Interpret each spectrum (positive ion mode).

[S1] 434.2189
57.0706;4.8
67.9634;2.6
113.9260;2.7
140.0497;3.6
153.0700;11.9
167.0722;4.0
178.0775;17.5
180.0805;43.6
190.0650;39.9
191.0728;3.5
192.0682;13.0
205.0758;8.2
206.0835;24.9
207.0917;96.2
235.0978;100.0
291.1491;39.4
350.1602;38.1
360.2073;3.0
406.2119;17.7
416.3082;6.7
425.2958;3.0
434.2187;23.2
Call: Ion formula C24H28N5O3+; adduct and structure open. It comes off at 403 s.
Peak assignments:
57.0706: C4H9+
153.0700: C12H9+
178.0775: C14H10+•
180.0805: C13H10N+
190.0650: C14H8N+
207.0917: C14H11N2+
235.0978: C14H11N4+
291.1491: C17H17N5+•
434.2187: precursor
Candidates, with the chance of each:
Valeryl-4-hydroxyvalsartan, CC(O)CCC(=O)N(Cc1ccc(-c2ccccc2-c2nn[nH]n2)cc1)C(C(=O)O)C(C)C as [M+H-H2O]+, p=30%
C=CCCC(=O)N(Cc1ccc(-c2ccccc2-c2nn[nH]n2)cc1)C(C(=O)O)C(C)C as [M+H]+, p=27%
not listed, p=43%

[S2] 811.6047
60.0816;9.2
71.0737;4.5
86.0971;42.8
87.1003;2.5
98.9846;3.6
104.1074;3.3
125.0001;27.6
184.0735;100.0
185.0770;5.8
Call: Likely the lipid PC 38:4 (C46H84NO8P, [M+H]+). What was isolated is the M+1 isotope of that ion. It comes off at 626 s.

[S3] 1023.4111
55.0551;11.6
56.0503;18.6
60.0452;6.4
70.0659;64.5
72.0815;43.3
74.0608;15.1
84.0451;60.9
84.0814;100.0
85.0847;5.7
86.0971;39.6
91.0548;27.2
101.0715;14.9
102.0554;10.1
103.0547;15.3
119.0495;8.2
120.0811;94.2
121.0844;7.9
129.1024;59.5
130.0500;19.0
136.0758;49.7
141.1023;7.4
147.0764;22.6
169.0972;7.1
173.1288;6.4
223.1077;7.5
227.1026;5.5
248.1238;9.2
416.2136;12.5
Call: Small ions: 173.1288 C8H17N2O2+, 141.1023 C7H13N2O+, 136.0758 C8H10NO+, 130.0500 C5H8NO3+, 129.1024 C6H13N2O+, 120.0811 C8H10N+, 103.0547 C8H7+, 102.0554 C4H8NO2+, 101.0715 C4H9N2O+, 91.0548 C7H7+, 86.0971 C5H12N+, 84.0814 C5H10N+, 84.0451 C4H6NO+, 74.0608 C3H8NO+, 72.0815 C4H10N+, 70.0659 C4H8N+. Commonly read as 136.0758 (tyrosine immonium), 120.0811 (phenylalanine immonium), 91.0548 (benzyl or tropylium), though other structures fit. No confident formula. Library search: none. It comes off at 476 s.

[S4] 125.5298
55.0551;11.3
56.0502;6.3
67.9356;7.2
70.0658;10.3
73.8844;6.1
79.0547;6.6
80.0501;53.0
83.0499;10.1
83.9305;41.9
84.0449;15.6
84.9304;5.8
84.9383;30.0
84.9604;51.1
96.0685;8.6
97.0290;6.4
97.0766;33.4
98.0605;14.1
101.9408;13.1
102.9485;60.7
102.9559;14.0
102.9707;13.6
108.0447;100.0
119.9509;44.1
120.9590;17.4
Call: No confident formula. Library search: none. It comes off at 941 s.

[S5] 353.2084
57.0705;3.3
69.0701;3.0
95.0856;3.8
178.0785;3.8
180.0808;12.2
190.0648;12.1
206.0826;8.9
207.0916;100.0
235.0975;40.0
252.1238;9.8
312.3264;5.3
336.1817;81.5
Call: Ion formula C19H25N6O+; adduct and structure open. This ion alone may not settle the call. It comes off at 412 s.

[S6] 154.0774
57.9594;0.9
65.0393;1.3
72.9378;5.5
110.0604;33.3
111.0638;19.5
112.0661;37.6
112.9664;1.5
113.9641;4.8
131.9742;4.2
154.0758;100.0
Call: Ion formula probably C8H10NO2+. What was isolated is the M+2 isotope of that ion. It comes off at 300 s.

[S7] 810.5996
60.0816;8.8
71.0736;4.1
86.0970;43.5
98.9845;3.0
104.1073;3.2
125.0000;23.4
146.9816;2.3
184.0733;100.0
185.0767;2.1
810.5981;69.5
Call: Small ions: 86.0970 C5H12N+, 60.0816 C3H10N+. No confident formula. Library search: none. It comes off at 571 s.

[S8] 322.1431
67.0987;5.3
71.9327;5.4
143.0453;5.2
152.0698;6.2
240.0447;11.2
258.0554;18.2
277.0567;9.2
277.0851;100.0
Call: Precursor loses C2H7N to 277.0851. Small ions: 143.0453 C5H7N2O3+. No confident formula. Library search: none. It comes off at 295 s.

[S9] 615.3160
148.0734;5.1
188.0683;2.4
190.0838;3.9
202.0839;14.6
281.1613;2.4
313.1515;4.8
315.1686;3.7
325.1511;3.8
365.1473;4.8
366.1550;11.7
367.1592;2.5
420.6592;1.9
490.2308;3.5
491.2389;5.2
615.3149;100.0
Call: Tentatively Urobilinogen, CCC1=C(C)C(Cc2[nH]c(Cc3[nH]c(CC4NC(=O)C(C)=C4CC)c(C)c3CCC(=O)O)c(CCC(=O)O)c2C)NC1=O (C33H44N4O6, [M+Na]+). Class: Tetrapyrroles and derivatives. It comes off at 334 s.
Peak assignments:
148.0734: C7H11NNaO+
281.1613: C13H21N4O3+
313.1515: C13H21N4O5+
365.1473: C16H21N4O6+
366.1550: C16H22N4O6+•
615.3149: precursor
Candidates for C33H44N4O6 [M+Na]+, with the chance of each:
Urobilinogen, CCC1=C(C)C(Cc2[nH]c(Cc3[nH]c(CC4NC(=O)C(C)=C4CC)c(C)c3CCC(=O)O)c(CCC(=O)O)c2C)NC1=O, p=61%
CCC1=C(C)C(Cc2[nH]c(Cc3[nH]c(CC4NC(=O)C(CC)=C4C)c(C)c3CCC(=O)O)c(CCC(=O)O)c2C)NC1=O, p=4%
not listed, p=35%

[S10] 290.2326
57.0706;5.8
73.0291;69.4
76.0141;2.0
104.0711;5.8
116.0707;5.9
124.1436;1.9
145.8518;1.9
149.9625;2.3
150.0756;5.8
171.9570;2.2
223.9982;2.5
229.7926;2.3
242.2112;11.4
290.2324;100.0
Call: Formula candidates: C15H32NO4+ (49% of fragment height). If C15H32NO4+: assigned ions: 116.0707 C5H10NO2+, 104.0711 C4H10NO2+, 73.0291 C3H5O2+, 57.0706 C4H9+. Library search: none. It comes off at 386 s.

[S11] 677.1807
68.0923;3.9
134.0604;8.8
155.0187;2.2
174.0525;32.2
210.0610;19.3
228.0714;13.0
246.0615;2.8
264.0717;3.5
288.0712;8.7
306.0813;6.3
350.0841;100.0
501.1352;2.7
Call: Ion formula probably C28H34N2NaO16+. Class: Organooxygen compounds. It comes off at 282 s.
Peak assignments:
134.0604: C8H8NO+
174.0525: C8H9NNaO2+
210.0610: C6H12NO7+
228.0714: C6H14NO8+
306.0813: C9H17NNaO9+

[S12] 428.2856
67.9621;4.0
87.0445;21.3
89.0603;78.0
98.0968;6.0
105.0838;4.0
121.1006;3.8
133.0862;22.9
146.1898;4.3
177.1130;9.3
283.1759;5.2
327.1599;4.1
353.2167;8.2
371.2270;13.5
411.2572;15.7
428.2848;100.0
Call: Likely formula C19H38O9 ([M+NH4]+, ion C19H42NO9+). It comes off at 352 s.
Peak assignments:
87.0445: C4H7O2+
89.0603: C4H9O2+
133.0862: C6H13O3+
177.1130: C8H17O4+
283.1759: C12H27O7+
428.2848: precursor

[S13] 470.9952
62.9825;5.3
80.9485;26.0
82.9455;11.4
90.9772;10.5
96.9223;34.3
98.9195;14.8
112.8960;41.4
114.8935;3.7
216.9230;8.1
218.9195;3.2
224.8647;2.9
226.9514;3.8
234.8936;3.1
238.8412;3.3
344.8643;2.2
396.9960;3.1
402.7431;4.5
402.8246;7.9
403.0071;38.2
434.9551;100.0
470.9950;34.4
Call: Reads as inorganic or metal-containing ion. It comes off at 48 s.

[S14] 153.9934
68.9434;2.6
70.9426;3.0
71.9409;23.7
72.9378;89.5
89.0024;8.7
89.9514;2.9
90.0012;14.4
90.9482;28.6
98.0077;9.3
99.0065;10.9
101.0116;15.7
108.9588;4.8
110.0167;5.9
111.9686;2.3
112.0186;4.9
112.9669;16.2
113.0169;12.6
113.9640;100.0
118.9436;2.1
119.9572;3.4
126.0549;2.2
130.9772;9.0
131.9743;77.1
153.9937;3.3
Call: Reads as inorganic or metal-containing ion. It comes off at 517 s.

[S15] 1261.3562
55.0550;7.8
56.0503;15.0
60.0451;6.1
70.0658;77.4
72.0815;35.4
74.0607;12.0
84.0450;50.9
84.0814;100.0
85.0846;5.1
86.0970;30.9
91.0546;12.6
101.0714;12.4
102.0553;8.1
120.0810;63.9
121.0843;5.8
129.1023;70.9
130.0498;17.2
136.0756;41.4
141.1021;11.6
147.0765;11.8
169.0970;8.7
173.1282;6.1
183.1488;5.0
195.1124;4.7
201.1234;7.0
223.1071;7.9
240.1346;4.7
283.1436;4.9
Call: Small ions: 147.0765 C5H11N2O3+, 129.1023 C6H13N2O+, 120.0810 C8H10N+, 102.0553 C4H8NO2+, 101.0714 C4H9N2O+, 91.0546 C7H7+, 86.0970 C5H12N+, 84.0814 C5H10N+, 84.0450 C4H6NO+, 74.0607 C3H8NO+, 72.0815 C4H10N+, 70.0658 C4H8N+, 60.0451 C2H6NO+. Commonly read as 120.0810 (phenylalanine immonium), 86.0970 (leucine or isoleucine immonium), 84.0814 (lysine or pipecolate immonium), though other structures fit. No confident formula. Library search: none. It comes off at 423 s.

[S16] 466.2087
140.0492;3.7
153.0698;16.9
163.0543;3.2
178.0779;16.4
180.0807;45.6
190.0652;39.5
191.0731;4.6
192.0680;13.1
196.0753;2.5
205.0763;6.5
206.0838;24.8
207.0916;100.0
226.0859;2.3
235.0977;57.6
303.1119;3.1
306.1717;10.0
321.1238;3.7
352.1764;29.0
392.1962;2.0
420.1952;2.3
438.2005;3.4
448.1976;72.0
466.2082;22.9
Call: No confident formula. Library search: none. It comes off at 380 s.

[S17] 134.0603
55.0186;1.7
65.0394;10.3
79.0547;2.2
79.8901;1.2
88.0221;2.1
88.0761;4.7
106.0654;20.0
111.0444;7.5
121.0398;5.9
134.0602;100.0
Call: Tentatively Acetaminophen, CC(=O)Nc1ccc(O)cc1 (C8H9NO2, [M+H-H2O]+). It comes off at 300 s.
Peak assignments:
55.0186: C3H3O+
65.0394: C5H5+
79.0547: C6H7+
106.0654: C7H8N+
134.0602: precursor
Candidates, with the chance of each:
Acetaminophen, CC(=O)Nc1ccc(O)cc1 as [M+H-H2O]+, p=65%
3-Acetamidophenol, CC(=O)Nc1cccc(O)c1 as [M+H-H2O]+, p=21%
2-Methylbenzoxazole, Cc1nc2ccccc2o1 as [M+H]+, p=5%
not listed, p=9%

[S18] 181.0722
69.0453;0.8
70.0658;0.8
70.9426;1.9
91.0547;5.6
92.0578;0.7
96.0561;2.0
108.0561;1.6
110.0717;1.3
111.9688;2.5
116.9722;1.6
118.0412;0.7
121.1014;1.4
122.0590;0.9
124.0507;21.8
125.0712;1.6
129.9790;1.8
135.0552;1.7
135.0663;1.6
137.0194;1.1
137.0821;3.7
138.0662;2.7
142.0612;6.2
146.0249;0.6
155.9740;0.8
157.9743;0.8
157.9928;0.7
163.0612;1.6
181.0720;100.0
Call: Likely Theophylline, Cn1c(=O)c2[nH]cnc2n(C)c1=O (C7H8N4O2, [M+H]+). It comes off at 315 s.
Peak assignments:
96.0561: C4H6N3+
108.0561: C5H6N3+
110.0717: C5H8N3+
124.0507: C5H6N3O+
125.0712: C6H9N2O+
135.0663: C6H7N4+
137.0821: C6H9N4+
138.0662: C6H8N3O+
142.0612: C5H8N3O2+
163.0612: C7H7N4O+
181.0720: precursor
Candidates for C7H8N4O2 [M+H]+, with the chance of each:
Theophylline, Cn1c(=O)c2[nH]cnc2n(C)c1=O, p=81%
Paraxanthine, Cn1c(O)nc2ncn(C)c2c1=O, p=5%
not listed, p=14%

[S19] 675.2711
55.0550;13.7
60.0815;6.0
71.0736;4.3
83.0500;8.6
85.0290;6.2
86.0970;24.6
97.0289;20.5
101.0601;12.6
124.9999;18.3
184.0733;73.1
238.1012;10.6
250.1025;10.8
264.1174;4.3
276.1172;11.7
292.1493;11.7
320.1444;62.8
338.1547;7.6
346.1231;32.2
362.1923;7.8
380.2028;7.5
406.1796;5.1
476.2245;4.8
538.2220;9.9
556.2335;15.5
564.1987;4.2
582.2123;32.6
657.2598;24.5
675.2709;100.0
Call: Small ions: 101.0601 C5H9O2+, 97.0289 C5H5O2+, 86.0970 C5H12N+, 85.0290 C4H5O2+, 83.0500 C5H7O+, 60.0815 C3H10N+. No confident formula. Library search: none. It comes off at 551 s.

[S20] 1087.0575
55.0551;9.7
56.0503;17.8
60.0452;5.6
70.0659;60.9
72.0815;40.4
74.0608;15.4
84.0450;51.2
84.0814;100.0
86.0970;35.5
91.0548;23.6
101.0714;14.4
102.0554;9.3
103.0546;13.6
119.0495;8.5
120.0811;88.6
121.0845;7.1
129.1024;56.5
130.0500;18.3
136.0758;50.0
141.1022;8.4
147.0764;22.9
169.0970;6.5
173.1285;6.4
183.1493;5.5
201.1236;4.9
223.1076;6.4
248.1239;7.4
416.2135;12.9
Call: Small ions: 136.0758 C8H10NO+, 130.0500 C5H8NO3+, 129.1024 C6H13N2O+, 120.0811 C8H10N+, 103.0546 C8H7+, 102.0554 C4H8NO2+, 101.0714 C4H9N2O+, 91.0548 C7H7+, 86.0970 C5H12N+, 84.0814 C5H10N+, 84.0450 C4H6NO+, 74.0608 C3H8NO+, 72.0815 C4H10N+, 70.0659 C4H8N+. Commonly read as 136.0758 (tyrosine immonium), 120.0811 (phenylalanine immonium), 91.0548 (benzyl or tropylium), though other structures fit. No confident formula. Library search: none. It comes off at 475 s.

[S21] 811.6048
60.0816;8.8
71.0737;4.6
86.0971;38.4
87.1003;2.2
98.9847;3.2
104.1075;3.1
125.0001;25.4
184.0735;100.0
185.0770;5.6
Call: Likely the lipid PC 38:4 (C46H84NO8P, [M+H]+). What was isolated is the M+1 isotope of that ion. It comes off at 651 s.

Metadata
Species: Homo sapiens
Study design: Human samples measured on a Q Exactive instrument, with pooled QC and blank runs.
Method: Q Exactive
Dataset: data grenoble-08-06-2020-blabla
Accession: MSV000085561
